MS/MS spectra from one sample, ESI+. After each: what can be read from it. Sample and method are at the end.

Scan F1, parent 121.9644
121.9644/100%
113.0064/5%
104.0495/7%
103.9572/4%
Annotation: Reads as inorganic or metal-containing ion. A better scan would help confirm this. Estimated probability 0.78. Retention time: 602 s.

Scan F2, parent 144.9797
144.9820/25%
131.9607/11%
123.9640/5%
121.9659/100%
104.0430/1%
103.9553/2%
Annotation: Reads as inorganic or metal-containing ion. A better scan would help confirm this. Estimated probability 0.71. Retention time: 615 s.

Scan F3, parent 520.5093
520.5126/50% = precursor
518.4650/2%
518.3709/5%
518.3404/3%
517.3660/5%
517.2874/2%
503.5251/4%
502.5128/5%
480.3393/6%
479.3217/7%
413.9489/4%
403.7786/3%
283.2899/6%
282.2769/17%
265.2733/25%
264.2683/100% = C18H34N+
264.2129/4%
256.2616/8%
254.2717/2%
252.2667/10%
152.1551/2%
137.1297/3%
121.1021/2%
95.0753/3%
87.0566/2%
81.0690/3%
80.0552/3%
79.0247/3%
Annotation: Ion formula C34H66NO2+; adduct and structure open. Likely class: Sphingolipids. A better scan would help confirm this. Estimated probability 0.98. Retention time: 598 s.

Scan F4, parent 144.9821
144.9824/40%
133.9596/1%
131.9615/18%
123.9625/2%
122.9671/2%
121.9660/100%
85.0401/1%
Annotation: Reads as inorganic or metal-containing ion. Estimated probability 0.80. Retention time: 612 s.

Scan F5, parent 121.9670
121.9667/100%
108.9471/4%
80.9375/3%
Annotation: Reads as inorganic or metal-containing ion. A better scan would help confirm this. Estimated probability 0.53. Retention time: 629 s.

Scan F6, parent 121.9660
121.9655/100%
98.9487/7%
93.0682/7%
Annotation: Reads as inorganic or metal-containing ion. A better scan would help confirm this. Estimated probability 0.78. Retention time: 613 s.

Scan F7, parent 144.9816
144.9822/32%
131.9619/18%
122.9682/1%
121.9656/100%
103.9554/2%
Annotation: Ion formula C2H7ClO3P+; adduct and structure open. A better scan would help confirm this. Much of the strong signal is not assigned to this ion. Retention time: 613 s.

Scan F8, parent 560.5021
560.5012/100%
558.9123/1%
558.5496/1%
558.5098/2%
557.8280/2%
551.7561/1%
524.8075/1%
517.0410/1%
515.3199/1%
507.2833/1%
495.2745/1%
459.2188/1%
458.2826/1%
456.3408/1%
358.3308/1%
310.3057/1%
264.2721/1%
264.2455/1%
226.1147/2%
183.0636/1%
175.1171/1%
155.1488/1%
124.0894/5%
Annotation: Tentative composition C36H66NO3+. A better scan would help confirm this. Retention time: 599 s.

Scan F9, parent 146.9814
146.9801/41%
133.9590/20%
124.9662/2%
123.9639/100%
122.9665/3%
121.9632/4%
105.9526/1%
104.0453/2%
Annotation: Reads as inorganic or metal-containing ion. Estimated probability 0.80. Retention time: 618 s.

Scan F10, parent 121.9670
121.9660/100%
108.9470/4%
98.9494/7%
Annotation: Reads as inorganic or metal-containing ion. A better scan would help confirm this. Estimated probability 0.66. Retention time: 630 s.

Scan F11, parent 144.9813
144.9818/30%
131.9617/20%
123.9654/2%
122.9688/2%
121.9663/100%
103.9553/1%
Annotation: Reads as inorganic or metal-containing ion. Estimated probability 0.80. Retention time: 630 s.

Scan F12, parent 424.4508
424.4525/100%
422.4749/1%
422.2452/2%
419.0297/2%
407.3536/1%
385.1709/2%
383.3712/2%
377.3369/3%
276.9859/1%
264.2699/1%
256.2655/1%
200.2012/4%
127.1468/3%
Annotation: Tentative composition C28H58NO+. A better scan would help confirm this. Retention time: 604 s.

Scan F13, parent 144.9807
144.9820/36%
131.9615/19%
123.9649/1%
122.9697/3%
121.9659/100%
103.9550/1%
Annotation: Reads as inorganic or metal-containing ion. Estimated probability 0.80. Retention time: 621 s.

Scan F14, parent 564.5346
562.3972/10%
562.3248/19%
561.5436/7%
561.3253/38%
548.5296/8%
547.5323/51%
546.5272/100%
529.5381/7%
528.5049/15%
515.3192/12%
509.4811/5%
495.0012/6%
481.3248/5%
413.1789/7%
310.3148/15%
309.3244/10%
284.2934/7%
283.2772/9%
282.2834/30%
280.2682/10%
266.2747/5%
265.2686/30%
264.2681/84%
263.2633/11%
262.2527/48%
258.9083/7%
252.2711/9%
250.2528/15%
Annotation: Ion formula C36H70NO3+; adduct and structure open. Retention time: 603 s.

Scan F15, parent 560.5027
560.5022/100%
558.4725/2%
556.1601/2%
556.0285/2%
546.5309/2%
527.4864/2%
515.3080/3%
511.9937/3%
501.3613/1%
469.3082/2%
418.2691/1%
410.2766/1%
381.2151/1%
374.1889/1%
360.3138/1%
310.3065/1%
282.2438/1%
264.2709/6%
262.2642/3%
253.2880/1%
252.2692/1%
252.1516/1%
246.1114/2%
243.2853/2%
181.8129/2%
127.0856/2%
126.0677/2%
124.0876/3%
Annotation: Tentative composition C36H66NO3+. A better scan would help confirm this. Retention time: 600 s.

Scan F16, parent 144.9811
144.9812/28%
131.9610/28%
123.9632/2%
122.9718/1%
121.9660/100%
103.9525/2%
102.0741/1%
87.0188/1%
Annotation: Reads as inorganic or metal-containing ion. Estimated probability 0.80. Retention time: 599 s.

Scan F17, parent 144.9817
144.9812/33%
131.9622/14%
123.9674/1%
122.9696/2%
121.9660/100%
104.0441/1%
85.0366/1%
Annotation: Reads as inorganic or metal-containing ion. Estimated probability 0.80. Retention time: 605 s.

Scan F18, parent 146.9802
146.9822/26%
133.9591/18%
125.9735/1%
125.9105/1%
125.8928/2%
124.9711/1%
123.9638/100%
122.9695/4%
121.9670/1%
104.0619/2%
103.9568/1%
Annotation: Reads as inorganic or metal-containing ion. Estimated probability 0.80. Retention time: 619 s.

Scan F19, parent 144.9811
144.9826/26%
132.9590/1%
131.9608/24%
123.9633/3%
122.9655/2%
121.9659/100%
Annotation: Reads as inorganic or metal-containing ion. Estimated probability 0.80. Retention time: 615 s.

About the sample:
Organism: Homo sapiens
Mass spectrometer: maXis
Preparation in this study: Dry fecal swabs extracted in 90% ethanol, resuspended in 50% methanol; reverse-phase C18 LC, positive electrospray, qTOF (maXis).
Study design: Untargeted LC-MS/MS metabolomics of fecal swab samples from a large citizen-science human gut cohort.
Clinical group: unhealthy (not otherwise specified)
Extract: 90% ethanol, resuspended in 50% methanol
Material: feces
Data set: AmericanGut3K dataset
